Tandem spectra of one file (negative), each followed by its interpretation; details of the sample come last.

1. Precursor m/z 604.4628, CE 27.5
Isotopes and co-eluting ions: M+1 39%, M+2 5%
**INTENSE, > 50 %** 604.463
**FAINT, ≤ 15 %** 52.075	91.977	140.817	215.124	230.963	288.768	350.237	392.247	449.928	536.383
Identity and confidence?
Formula candidates: C36H62NO6- 0.08. Observed at 6.3 min.

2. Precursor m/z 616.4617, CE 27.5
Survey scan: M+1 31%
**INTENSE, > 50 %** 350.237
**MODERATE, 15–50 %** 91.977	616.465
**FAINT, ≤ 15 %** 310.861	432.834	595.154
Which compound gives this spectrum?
Best ion formula, uncertain: C34H66NO6S-. (p = 0.50). Observed at 6.5 min.
Candidates for C34H67NO6S [M-H]-, with the chance of each: Flavocristamide A, CC(C)CCCCCCCCCC=CC(O)C(CS(=O)(=O)O)NC(=O)CC(O)CCCCCCCCCCCC(C)C 24%; CC(C)CCCCCCCC=CCCC(O)CC(=O)NC(CS(=O)(=O)O)C(O)CCCCCCCCCCCC(C)C 3%; not listed 73%

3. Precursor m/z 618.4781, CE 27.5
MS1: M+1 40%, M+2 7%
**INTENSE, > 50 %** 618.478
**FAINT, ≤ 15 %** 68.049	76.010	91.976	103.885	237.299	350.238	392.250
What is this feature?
Main product ions: 392.250 C19H38NO5S-, 350.238 C17H36NO4S-. Likely formula C34H69NO6S ([M-H]-, ion C34H68NO6S-). (p = 0.77). Observed at 6.7 min.
Candidates for C34H69NO6S [M-H]-, with the chance of each: Sulfobacin A, CC(C)CCCCCCCCCCCC(O)CC(=O)NC(CS(=O)(=O)O)C(O)CCCCCCCCCCCC(C)C 48%; not listed 52%

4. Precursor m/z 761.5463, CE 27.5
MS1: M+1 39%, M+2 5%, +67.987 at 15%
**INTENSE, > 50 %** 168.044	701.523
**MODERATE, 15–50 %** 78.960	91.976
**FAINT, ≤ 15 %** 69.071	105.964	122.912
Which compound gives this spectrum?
Assigned ions: 701.523 C38H74N2O7P-, 168.044 C4H11NO4P-, 78.960 O3P-. Likely formula C39H77N2O7P ([M+HCOO]-, ion C40H78N2O9P-). (p = 0.94). Observed at 6.7 min.

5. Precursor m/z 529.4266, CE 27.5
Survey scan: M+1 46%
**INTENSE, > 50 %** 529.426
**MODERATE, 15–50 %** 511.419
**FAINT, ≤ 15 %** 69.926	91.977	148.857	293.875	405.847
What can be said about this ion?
Mass differences fit H2O to 511.419. Best ion formula, uncertain: C34H57O4-. Observed at 6.8 min.

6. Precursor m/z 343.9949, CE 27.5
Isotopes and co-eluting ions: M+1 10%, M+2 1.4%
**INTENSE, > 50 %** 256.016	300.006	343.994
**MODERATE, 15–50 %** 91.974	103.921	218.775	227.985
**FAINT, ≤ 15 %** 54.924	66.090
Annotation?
Mass differences fit CO2 to 300.006. Formula candidates: C8H12NO10P2- 0.35. Observed at 6.8 min.

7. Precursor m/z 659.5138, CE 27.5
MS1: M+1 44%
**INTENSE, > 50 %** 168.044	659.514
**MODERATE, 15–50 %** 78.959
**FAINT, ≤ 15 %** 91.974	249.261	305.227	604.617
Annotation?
Fragments: 168.044 C4H11NO4P-, 78.959 O3P-. Likely formula C36H73N2O6P ([M-H]-, ion C36H72N2O6P-). (p = 0.98). Observed at 6.9 min.

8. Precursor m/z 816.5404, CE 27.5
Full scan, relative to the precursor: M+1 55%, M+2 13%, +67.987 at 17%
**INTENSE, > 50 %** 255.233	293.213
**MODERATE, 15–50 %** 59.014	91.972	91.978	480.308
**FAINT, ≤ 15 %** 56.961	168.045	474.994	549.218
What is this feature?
Fragments: 293.213 C18H29O3-, 255.233 C16H31O2-, 59.014 C2H3O2-. Likely the lipid PC 34:3;O (C42H78NO9P, [M+HCOO]-). (p = 0.72). Observed at 6.9 min.

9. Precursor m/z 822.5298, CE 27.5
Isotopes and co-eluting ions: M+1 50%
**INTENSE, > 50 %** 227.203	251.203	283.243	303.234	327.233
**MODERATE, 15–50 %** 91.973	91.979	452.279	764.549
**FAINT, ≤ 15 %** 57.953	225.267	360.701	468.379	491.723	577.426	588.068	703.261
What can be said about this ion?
Likely formula C44H76NO8P ([M+HCOO]-, ion C45H77NO10P-). (p = 0.89). Observed at 6.9 min.

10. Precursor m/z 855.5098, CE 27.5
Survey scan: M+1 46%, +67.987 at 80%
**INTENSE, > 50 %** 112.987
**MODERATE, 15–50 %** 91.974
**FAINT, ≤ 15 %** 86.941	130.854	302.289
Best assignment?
Likely the lipid PI 36:5 (C45H77O13P, [M-H]-). This scan alone may not settle the call. (p = 0.75). Observed at 7.0 min.

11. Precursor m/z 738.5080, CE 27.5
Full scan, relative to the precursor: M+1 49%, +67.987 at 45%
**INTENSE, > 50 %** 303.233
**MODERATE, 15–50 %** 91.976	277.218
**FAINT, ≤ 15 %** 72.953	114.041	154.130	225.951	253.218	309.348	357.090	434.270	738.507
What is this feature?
Tentatively the lipid PE 36:4 (C41H74NO8P, [M-H]-). (p = 0.67). Observed at 7.0 min.

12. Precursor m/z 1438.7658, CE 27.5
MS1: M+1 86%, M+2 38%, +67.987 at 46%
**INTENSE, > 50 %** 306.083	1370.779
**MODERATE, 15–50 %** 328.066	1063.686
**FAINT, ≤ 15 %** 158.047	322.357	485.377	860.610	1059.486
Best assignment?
[M-H+HCOONa]- of C65H117N3O27; a weak lead is CCCCCCCCCCCCCC=CC(O)C(COC1OC(CO)C(OC2OC(CO)C(OC3OC(CO)C(O)C(O)C3NC(C)=O)C(OC3(C(=O)O)CC(O)C(NC(=O)CO)C(C(O)C(O)CO)O3)C2O)C(O)C1O)NC(=O)CCCCCCCCCCCCCCC or something close to it. Another ion of the same compound would help confirm this. (p = 0.52). Observed at 7.0 min.

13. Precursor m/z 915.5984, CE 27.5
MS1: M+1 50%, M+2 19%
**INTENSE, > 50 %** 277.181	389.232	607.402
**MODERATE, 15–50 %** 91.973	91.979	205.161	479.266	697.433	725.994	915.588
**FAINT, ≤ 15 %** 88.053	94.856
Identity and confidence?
[M-H]- of C56H84O10; a weak lead is CC(C)(C)c1cc(CCC(=O)OCC(CO)(COC(=O)CCc2cc(C(C)(C)C)c(O)c(C(C)(C)C)c2)COC(=O)CCc2cc(C(C)(C)C)c(O)c(C(C)(C)C)c2)cc(C(C)(C)C)c1O or something close to it. Likely class: Benzene and substituted derivatives. (p = 0.52). Observed at 7.1 min.
Candidates for C56H84O10 [M-H]-, with the chance of each: CC(C)(C)c1cc(CCC(=O)OCC(CO)(COC(=O)CCc2cc(C(C)(C)C)c(O)c(C(C)(C)C)c2)COC(=O)CCc2cc(C(C)(C)C)c(O)c(C(C)(C)C)c2)cc(C(C)(C)C)c1O 36%; not listed 64%

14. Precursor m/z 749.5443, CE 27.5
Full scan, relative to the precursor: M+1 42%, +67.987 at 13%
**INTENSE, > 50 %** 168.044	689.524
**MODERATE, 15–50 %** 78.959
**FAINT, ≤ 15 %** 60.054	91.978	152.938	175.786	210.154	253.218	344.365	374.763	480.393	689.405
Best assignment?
Mass differences fit C2H4O2 to 689.524. Likely the lipid SM 33:1;O3 (C38H77N2O7P, [M+HCOO]-). (p = 0.83). Observed at 7.2 min.

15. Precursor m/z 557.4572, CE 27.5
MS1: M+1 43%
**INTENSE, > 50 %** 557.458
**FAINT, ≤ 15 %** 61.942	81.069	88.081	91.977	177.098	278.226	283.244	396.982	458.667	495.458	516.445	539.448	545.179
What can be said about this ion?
Mass differences fit H2O to 539.448. Main product ions: 539.448 C36H59O3-, 495.458 C35H59O-, 283.244 C21H31-. Best ion formula, uncertain: C36H61O4-. Observed at 7.2 min.

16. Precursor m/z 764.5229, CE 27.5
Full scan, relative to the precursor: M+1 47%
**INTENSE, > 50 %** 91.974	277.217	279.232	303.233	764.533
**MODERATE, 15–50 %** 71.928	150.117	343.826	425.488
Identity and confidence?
Main product ions: 303.233 C20H31O2-, 279.232 C18H31O2-, 277.217 C18H29O2-. The ion is C43H75NO8P-. (p = 0.99). Observed at 7.2 min.

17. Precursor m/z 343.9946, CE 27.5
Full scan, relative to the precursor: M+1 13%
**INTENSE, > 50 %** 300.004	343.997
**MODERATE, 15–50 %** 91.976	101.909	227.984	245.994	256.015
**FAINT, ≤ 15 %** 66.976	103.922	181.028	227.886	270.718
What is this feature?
Mass differences fit CO2 to 300.004. Formula candidates: C8H12NO10P2- 0.73. If right, neutral C8H13NO10P2, [M-H]-. Observed at 7.3 min.

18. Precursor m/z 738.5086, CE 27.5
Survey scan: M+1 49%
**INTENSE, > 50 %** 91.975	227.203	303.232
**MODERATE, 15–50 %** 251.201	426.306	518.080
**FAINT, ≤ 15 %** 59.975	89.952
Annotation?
Fragments: 303.232 C20H31O2-, 227.203 C14H27O2-. Likely formula C41H74NO8P ([M-H]-, ion C41H73NO8P-). (p = 0.96). Observed at 7.3 min.
Candidates for C41H74NO8P [M-H]-, with the chance of each: CCC=CCC=CCC=CCC=CCCCCCCC(=O)OC(COC(=O)CCCCCCCCCCCCC)COP(=O)(O)OCCN(C)C 26%; CCC=CCC=CCC=CCC=CCCCCCCC(=O)OCC(COP(=O)(O)OCCN(C)C)OC(=O)CCCCCCCCCCCCC 20%; not listed 54%

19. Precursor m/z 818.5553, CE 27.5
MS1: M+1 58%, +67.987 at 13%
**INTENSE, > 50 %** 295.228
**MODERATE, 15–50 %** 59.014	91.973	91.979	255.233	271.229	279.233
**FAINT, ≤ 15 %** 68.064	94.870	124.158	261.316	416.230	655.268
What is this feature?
Tentatively the lipid PC 34:2;O (C42H80NO9P, [M+HCOO]-). This scan alone may not settle the call. (p = 0.66). Observed at 7.4 min.

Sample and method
Organism: Mus musculus
Instrument: Thermo Q Exactive Orbitrap
Study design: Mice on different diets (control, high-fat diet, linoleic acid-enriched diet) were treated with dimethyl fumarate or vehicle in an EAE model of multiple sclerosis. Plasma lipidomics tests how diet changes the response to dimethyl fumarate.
Sample: medium: high-fat diet; treatment: dimethyl fumarate; material: blood plasma; diet: HFD
Data set: Diet modulates the protective effects of dimethyl fumarate mediated by the immunometabolic neutrophil receptor HCA2 - Lipidomics
